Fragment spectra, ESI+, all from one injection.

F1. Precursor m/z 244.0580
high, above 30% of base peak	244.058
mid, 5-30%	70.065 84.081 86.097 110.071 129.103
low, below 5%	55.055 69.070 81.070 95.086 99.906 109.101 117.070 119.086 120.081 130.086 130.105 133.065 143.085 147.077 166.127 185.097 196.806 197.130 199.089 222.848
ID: Ion formula probably C11H11NNaO4+. This ion alone may not settle the call. Elutes at 167 s.

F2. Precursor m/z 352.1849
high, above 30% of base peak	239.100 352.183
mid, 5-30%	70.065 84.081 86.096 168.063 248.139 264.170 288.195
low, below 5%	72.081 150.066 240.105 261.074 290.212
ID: Ion formula probably C15H27N3NaO5+. A better scan would help confirm this. Elutes at 167 s.
Peak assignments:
- 352.183 C15H27N3NaO5+ precursor
- 264.170 C14H22N3O2+ (CH5NaO3 lost)
- 248.139 C13H18N3O2+
- 239.100 C9H16N2NaO4+
- 168.063 C6H11NNaO3+
- 150.066 C7H8N3O+
- 86.096 C5H12N+
- 84.081 C5H10N+
- 72.081 C4H10N+
- 70.065 C4H8N+

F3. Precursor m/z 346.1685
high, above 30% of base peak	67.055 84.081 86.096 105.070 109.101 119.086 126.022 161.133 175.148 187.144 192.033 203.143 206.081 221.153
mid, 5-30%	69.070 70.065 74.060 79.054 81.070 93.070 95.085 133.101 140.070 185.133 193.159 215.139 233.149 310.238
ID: Small ions: 161.133 C12H17+, 140.070 C7H10NO2+, 133.101 C10H13+, 119.086 C9H11+, 109.101 C8H13+, 105.070 C8H9+, 95.085 C7H11+, 93.070 C7H9+, 86.096 C5H12N+, 84.081 C5H10N+, 81.070 C6H9+, 79.054 C6H7+, 74.060 C3H8NO+, 70.065 C4H8N+, 69.070 C5H9+, 67.055 C5H7+. Often a marker: 86.096 (leucine or isoleucine immonium), 84.081 (lysine or pipecolate immonium), 70.065 (proline immonium); isomers are possible. Tentative formulas, best first: C16H28NO5S+ (score 0.14, explains 83%). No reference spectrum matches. Elutes at 167 s.

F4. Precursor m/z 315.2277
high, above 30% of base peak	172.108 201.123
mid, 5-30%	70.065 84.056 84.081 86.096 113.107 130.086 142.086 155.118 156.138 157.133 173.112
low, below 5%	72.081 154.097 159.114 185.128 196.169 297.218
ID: Composition C16H31N2O4+; not identified further. A better scan would help confirm this. Elutes at 167 s.

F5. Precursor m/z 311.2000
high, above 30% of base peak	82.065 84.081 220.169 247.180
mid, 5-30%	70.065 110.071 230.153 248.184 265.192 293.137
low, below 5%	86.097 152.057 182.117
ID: Small ions: 110.071 C5H8N3+, 84.081 C5H10N+, 82.065 C5H8N+, 70.065 C4H8N+. Often a marker: 84.081 (lysine or pipecolate immonium); isomers are possible. No formula scored well. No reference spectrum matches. Elutes at 168 s.

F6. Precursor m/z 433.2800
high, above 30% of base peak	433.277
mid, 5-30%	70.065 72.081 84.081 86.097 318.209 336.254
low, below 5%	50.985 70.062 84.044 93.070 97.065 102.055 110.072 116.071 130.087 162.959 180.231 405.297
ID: Small ions: 116.071 C5H10NO2+, 102.055 C4H8NO2+, 97.065 C6H9O+, 93.070 C7H9+, 86.097 C5H12N+, 84.081 C5H10N+, 84.044 C4H6NO+, 72.081 C4H10N+, 70.065 C4H8N+. Often a marker: 86.097 (leucine or isoleucine immonium), 84.081 (lysine or pipecolate immonium), 84.044 (glutamate or glutamine fragment); isomers are possible. Tentative formulas, best first: C23H37N4O4+ (score 0.35, explains 79%). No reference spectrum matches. Elutes at 168 s.

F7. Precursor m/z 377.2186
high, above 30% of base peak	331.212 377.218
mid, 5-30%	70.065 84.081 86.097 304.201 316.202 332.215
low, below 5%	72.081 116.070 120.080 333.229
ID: Mass differences fit CH2O2 to 331.212. Small ions: 120.080 C8H10N+, 86.097 C5H12N+, 84.081 C5H10N+, 70.065 C4H8N+. Tentative formulas, best first: C19H29N4O4+ (score 0.49, explains 89%). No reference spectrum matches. Elutes at 168 s.

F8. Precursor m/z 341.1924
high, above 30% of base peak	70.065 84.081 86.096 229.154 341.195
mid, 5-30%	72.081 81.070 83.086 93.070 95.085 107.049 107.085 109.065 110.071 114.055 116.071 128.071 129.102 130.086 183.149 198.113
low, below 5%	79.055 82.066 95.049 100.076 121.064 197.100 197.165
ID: Small ions: 130.086 C6H12NO2+, 129.102 C6H13N2O+, 128.071 C6H10NO2+, 121.064 C8H9O+, 116.071 C5H10NO2+, 114.055 C5H8NO2+, 110.071 C5H8N3+, 109.065 C7H9O+, 107.085 C8H11+, 107.049 C7H7O+, 100.076 C5H10NO+, 95.085 C7H11+, 95.049 C6H7O+, 93.070 C7H9+, 86.096 C5H12N+, 84.081 C5H10N+, 83.086 C6H11+, 82.066 C5H8N+, 81.070 C6H9+, 72.081 C4H10N+, 70.065 C4H8N+. Often a marker: 110.071 (histidine immonium), 86.096 (leucine or isoleucine immonium), 84.081 (lysine or pipecolate immonium); isomers are possible. Tentative formulas, best first: C14H25N6O4+ (score 0.31, explains 100%). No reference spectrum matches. Elutes at 168 s.

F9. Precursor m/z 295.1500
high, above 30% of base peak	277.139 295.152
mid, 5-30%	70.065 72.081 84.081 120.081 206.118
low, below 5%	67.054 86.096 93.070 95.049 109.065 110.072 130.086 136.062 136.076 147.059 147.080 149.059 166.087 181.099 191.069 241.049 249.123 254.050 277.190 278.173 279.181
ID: Mass differences fit H2O to 277.139. Tentative formulas, best first: C11H23N2O7+ (score 0.67, explains 63%). Top candidate: [M+H]+ of C11H22N2O7. Assuming C11H23N2O7+: fragment formulas: 277.139 C11H21N2O6+, 166.087 C9H12NO2+, 149.059 C9H9O2+, 147.080 C10H11O+, 136.076 C8H10NO+, 130.086 C6H12NO2+, 120.081 C8H10N+, 109.065 C7H9O+, 95.049 C6H7O+, 93.070 C7H9+, 86.096 C5H12N+, 84.081 C5H10N+, 72.081 C4H10N+, 70.065 C4H8N+, 67.054 C5H7+. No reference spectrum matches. Elutes at 169 s.

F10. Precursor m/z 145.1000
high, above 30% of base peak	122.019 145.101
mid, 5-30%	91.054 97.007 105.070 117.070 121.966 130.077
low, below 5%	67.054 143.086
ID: Mass differences fit C2H4 to 117.070. Small ions: 117.070 C9H9+, 105.070 C8H9+, 91.054 C7H7+. No formula scored well. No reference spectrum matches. Elutes at 169 s.

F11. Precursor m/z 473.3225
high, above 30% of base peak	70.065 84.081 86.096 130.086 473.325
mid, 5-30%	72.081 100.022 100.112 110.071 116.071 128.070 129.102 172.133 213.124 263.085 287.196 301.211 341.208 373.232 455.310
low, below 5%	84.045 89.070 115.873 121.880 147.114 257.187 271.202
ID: Ion formula probably C24H45N2O7+. Elutes at 169 s.
Peak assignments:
- 473.325 C24H45N2O7+ precursor
- 455.310 C24H43N2O6+ (H2O lost)
- 373.232 C18H33N2O6+
- 341.208 C17H29N2O5+
- 287.196 C14H27N2O4+
- 257.187 C13H25N2O3+
- 213.124 C10H17N2O3+
- 172.133 C9H18NO2+
- 130.086 C6H12NO2+
- 129.102 C6H13N2O+
- 128.070 C6H10NO2+
- 116.071 C5H10NO2+
- 100.112 C6H14N+
- 89.070 C3H9N2O+
- 86.096 C5H12N+
- 84.081 C5H10N+
- 84.045 C4H6NO+
- 72.081 C4H10N+
- 70.065 C4H8N+

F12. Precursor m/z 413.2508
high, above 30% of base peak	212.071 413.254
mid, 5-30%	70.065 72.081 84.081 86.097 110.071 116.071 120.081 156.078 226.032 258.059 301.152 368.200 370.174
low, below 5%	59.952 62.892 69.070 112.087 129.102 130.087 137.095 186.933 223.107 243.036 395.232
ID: Small ions: 130.087 C6H12NO2+, 129.102 C6H13N2O+, 120.081 C8H10N+, 116.071 C5H10NO2+, 112.087 C5H10N3+, 110.071 C5H8N3+, 86.097 C5H12N+, 84.081 C5H10N+, 72.081 C4H10N+, 70.065 C4H8N+. Often a marker: 110.071 (histidine immonium), 86.097 (leucine or isoleucine immonium), 84.081 (lysine or pipecolate immonium); isomers are possible. No formula scored well. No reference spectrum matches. Elutes at 169 s.

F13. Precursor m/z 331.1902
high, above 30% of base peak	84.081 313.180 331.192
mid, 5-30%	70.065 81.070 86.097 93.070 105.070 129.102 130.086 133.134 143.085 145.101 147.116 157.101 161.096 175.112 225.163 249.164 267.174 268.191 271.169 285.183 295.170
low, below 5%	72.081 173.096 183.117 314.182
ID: Mass differences fit H2O to 313.180, 2 H2O to 295.170, C2H4O2 to 271.169, CH2O2 + H2O to 267.174. Small ions: 157.101 C12H13+, 147.116 C11H15+, 145.101 C11H13+, 143.085 C11H11+, 133.134 C6H17N2O+, 130.086 C6H12NO2+, 129.102 C6H13N2O+, 105.070 C8H9+, 93.070 C7H9+, 86.097 C5H12N+, 84.081 C5H10N+, 81.070 C6H9+, 70.065 C4H8N+. Often a marker: 86.097 (leucine or isoleucine immonium), 84.081 (lysine or pipecolate immonium); isomers are possible. No formula scored well. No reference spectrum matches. Elutes at 170 s.

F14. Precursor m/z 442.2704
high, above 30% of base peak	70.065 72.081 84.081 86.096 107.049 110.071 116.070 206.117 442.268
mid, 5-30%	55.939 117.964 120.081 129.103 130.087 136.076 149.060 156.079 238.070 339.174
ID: Ion C25H36N3O4+, likely [M+H]+ of C25H35N3O4; structure open. Class: Phenols. Elutes at 170 s.
Possible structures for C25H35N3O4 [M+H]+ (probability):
- NCCCCN(CCCNC(=O)CCc1ccc(O)cc1)C(=O)CCc1ccc(O)cc1 (in silico) (0.09)
- O=C(CCc1ccc(O)cc1)NCCCCNCCCNC(=O)CCc1ccc(O)cc1 (in silico) (0.05)
- not listed (0.86)
Peak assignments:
- 442.268 C25H36N3O4+ precursor
- 206.117 C12H16NO2+
- 149.060 C9H9O2+
- 136.076 C8H10NO+
- 130.087 C6H12NO2+
- 129.103 C6H13N2O+
- 120.081 C8H10N+
- 116.070 C5H10NO2+
- 110.071 C5H8N3+
- 107.049 C7H7O+
- 86.096 C5H12N+
- 84.081 C5H10N+
- 72.081 C4H10N+
- 70.065 C4H8N+

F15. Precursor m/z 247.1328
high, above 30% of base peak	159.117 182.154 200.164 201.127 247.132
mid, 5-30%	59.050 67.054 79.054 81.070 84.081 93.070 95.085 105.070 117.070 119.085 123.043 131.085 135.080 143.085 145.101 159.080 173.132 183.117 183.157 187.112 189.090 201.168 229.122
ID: Mass differences fit H2O to 229.122, CH2O2 to 201.127, C2H4O2 to 187.112, C2H2O3 to 173.132. Small ions: 173.132 C13H17+, 159.117 C12H15+, 145.101 C11H13+, 143.085 C11H11+, 131.085 C10H11+, 119.085 C9H11+, 117.070 C9H9+, 105.070 C8H9+, 95.085 C7H11+, 93.070 C7H9+, 84.081 C5H10N+, 81.070 C6H9+, 79.054 C6H7+, 67.054 C5H7+, 59.050 C3H7O+. Often a marker: 84.081 (lysine or pipecolate immonium); isomers are possible. No formula scored well. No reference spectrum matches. Elutes at 171 s.

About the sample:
Organism or sample type: Mus musculus
Mass spectrometer: Q Exactive
Study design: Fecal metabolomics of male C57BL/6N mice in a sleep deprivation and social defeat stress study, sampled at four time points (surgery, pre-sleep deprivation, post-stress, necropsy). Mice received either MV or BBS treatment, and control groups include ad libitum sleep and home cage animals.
Sample: method: C18 reverse phase, positive mode, Q Exactive; sleep: sleep deprivation; time: pre sleep deprivation; treatment: MV; material: stool; extract: methanol-water (1:1); strain: C57BL/6N; latitude and longitude as deposited: 42.06 N, 87.67 W
Dataset: ONR Primary - Stool
MassIVE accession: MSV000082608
